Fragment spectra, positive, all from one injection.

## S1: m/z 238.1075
- 116.050; 7 (C8H6N+ (loss of C4H10O4))
- 117.054; 7 (C5H9O3+ (loss of C7H7NO))
- 128.045; 8
- 144.049; 12
- 158.064; 14
- 160.028; 8
- 161.046; 10
- 161.073; 8
- 163.060; 7
- 176.072; 29 (C10H10NO2+ (loss of C2H6O2))
- 188.071; 28 (C11H10NO2+ (loss of CH6O2))
- 190.087; 25 (C11H12NO2+ (loss of CH4O2))
- 192.066; 100 (C10H10NO3+ (loss of C2H6O))
- 193.069; 8
- 195.801; 8
- 206.080; 12 (C11H12NO3+ (loss of CH4O))
- 209.100; 7
- 238.109; 87 (C12H16NO4+ precursor)
What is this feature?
Best ion formula, uncertain: C12H16NO4+. (p = 0.57). Retention time: 1.7 min.

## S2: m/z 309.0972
- 91.053; 11 (C7H7+)
- 119.049; 44 (C8H7O+ (loss of C7H10O6))
- 119.851; 4
- 147.045; 100 (C9H7O2+ (loss of C6H10O5))
- 148.045; 6
- 213.056; 5 (C13H9O3+ (loss of C2H8O4))
- 230.965; 5
- 248.970; 5
Annotation?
[M+H-H2O]+ of C15H18O8; a weak lead is O=C(C=Cc1ccc(O)cc1)OC1C(O)OC(CO)C(O)C1O or something close to it. Likely class: Cinnamic acids and derivatives. (p = 0.51). Retention time: 2.0 min.

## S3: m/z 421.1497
- 153.053; 8 (C8H9O3+)
- 167.033; 20 (C8H7O4+)
- 167.069; 11 (C9H11O3+)
- 197.043; 12 (C9H9O5+)
- 215.068; 18 (C13H11O3+)
- 221.080; 10 (C12H13O4+)
- 225.078; 11 (C11H13O5+ (loss of C10H12O4))
- 234.049; 12
- 243.085; 100 (C11H15O6+ (loss of C10H10O3))
- 244.091; 21
- 300.779; 9
- 303.097; 19
- 331.082; 24 (C17H15O7+ (loss of C4H10O2))
- 332.084; 9
- 357.085; 9
- 389.125; 96 (C20H21O8+ (loss of CH4O))
- 390.126; 31
- 421.145; 16 (C21H25O9+ precursor)
Which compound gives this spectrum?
[M+H]+ of C21H24O9, probably COC(=O)c1cc(OC)cc(OC)c1C(=O)c1coc(CC(C)OC)c(OC)c1=O. (p = 0.82). Retention time: 3.0 min.
Candidates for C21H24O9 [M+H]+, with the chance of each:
  COC(=O)c1cc(OC)cc(OC)c1C(=O)c1coc(CC(C)OC)c(OC)c1=O, p=0.82
  something else, p=0.18

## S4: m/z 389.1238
- 81.034; 10 (C5H5O+)
- 105.045; 21
- 109.062; 20
- 121.049; 8 (C4H9O4+)
- 137.060; 24 (C8H9O2+)
- 163.024; 7 (C5H7O6+)
- 165.055; 29 (C9H9O3+ (piece *c1coc(C=CC)c(OC)c1=O))
- 192.042; 8
- 193.052; 13
- 211.063; 85
- 212.073; 12
- 217.055; 14
- 233.043; 26 (C12H9O5+ (loss of C8H12O3))
- 251.054; 9 (C12H11O6+ (loss of C8H10O2))
- 299.055; 25 (C16H11O6+ (loss of C4H10O2))
- 324.865; 8
- 329.101; 19 (C18H17O6+ (piece *c1cc(OC)cc(OC)c1C(=O)c1coc(C=CC)c(OC)c1=O))
- 357.100; 100 (C19H17O7+ (loss of CH4O))
What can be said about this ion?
[M+H]+ of C20H20O8, probably 3-O-methylfunicone, CC=Cc1occ(C(=O)c2c(OC)cc(OC)cc2C(=O)OC)c(=O)c1OC. (p = 0.83). Retention time: 3.8 min.
Candidates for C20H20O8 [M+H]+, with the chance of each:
  3-O-methylfunicone, CC=Cc1occ(C(=O)c2c(OC)cc(OC)cc2C(=O)OC)c(=O)c1OC, p=0.83
  something else, p=0.17

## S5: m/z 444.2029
- 83.013; 9 (C4H3O2+)
- 121.065; 7 (C8H9O+)
- 131.086; 6 (C10H11+)
- 137.060; 7 (C8H9O2+)
- 149.098; 11 (C10H13O+)
- 159.081; 15 (C11H11O+)
- 162.066; 6
- 177.091; 93 (C11H13O2+)
- 178.095; 15
- 187.073; 5
- 205.087; 100 (C12H13O3+)
- 206.092; 12
- 409.160; 4 (C24H25O6+ (loss of H2O + NH3))
Annotation?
Best ion formula, uncertain: C24H30NO7+. (p = 0.75). Retention time: 3.9 min.
Candidates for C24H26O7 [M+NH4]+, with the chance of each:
  Agonodepside B, CC=C(C)c1cc(O)c(C)c(O)c1C(=O)Oc1cc(C(C)=CC)c(C(=O)O)c(O)c1C, p=0.14
  Aspergiside C, CC=C(C)c1cc(O)c(C)c(O)c1C(=O)Oc1cc2c(c(O)c1C)C(=O)OC2(C)CC, p=0.11
  something else, p=0.75

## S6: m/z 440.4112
- 84.077; 9
- 85.047; 7
- 85.066; 24 (C5H9O+)
- 95.086; 13 (C7H11+)
- 102.092; 13 (C5H12NO+)
- 121.099; 7
- 282.012; 5
- 283.266; 74 (C18H35O2+ (loss of C9H19NO))
- 300.274; 5
- 315.175; 5
- 340.272; 5
- 340.323; 51 (C21H42NO2+ (loss of C6H12O))
- 366.334; 6 (C23H44NO2+ (loss of C4H10O))
- 384.349; 6 (C23H46NO3+ (loss of C4H8))
- 387.006; 4
- 387.728; 4
- 440.410; 100 (C27H54NO3+ precursor)
Identity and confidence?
Ion C27H54NO3+, likely [M+H]+ of C27H53NO3; structure open. A better scan would help confirm this. (p = 0.91). Retention time: 4.1 min.
Candidates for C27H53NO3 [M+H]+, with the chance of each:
  CCCCCCCCCCCCCCCC(=O)OCCN1C(C)(C)CC(O)CC1(C)C (in silico), p=0.18
  something else, p=0.82

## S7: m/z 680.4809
- 251.047; 6
- 327.077; 15
- 363.171; 5
- 383.139; 31 (C22H24O4P+)
- 384.147; 5
- 439.203; 50 (C26H32O4P+)
- 440.202; 7 (C25H31NO4P+)
- 495.263; 77 (C30H40O4P+ (loss of C12H27N))
- 496.266; 17
- 551.330; 50 (C34H48O4P+ (loss of C8H19N))
- 552.326; 18 (C33H47NO4P+ (loss of C9H20))
- 607.392; 65 (C38H56O4P+ (loss of C4H11N))
- 608.398; 23
- 663.455; 100 (C42H64O4P+ (loss of NH3))
- 664.458; 39
- 665.469; 4
Identity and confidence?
[M+NH4]+ of C42H63O4P, probably Tris(2,4-di-tert-butylphenyl)phosphate, CC(C)(C)c1ccc(OP(=O)(Oc2ccc(C(C)(C)C)cc2C(C)(C)C)Oc2ccc(C(C)(C)C)cc2C(C)(C)C)c(C(C)(C)C)c1. (p = 0.85). Retention time: 6.9 min.
Candidates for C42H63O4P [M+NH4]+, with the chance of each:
  Tris(2,4-di-tert-butylphenyl)phosphate, CC(C)(C)c1ccc(OP(=O)(Oc2ccc(C(C)(C)C)cc2C(C)(C)C)Oc2ccc(C(C)(C)C)cc2C(C)(C)C)c(C(C)(C)C)c1, p=0.85
  something else, p=0.15

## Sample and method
Mass spectrometer: Maxis II HD Bruker q-TOF
This injection: run type: standard; material: 5-(hydroxymethyl)-3-(1-hydroxy-4-methylhexyl)oxolan-2-one
Study: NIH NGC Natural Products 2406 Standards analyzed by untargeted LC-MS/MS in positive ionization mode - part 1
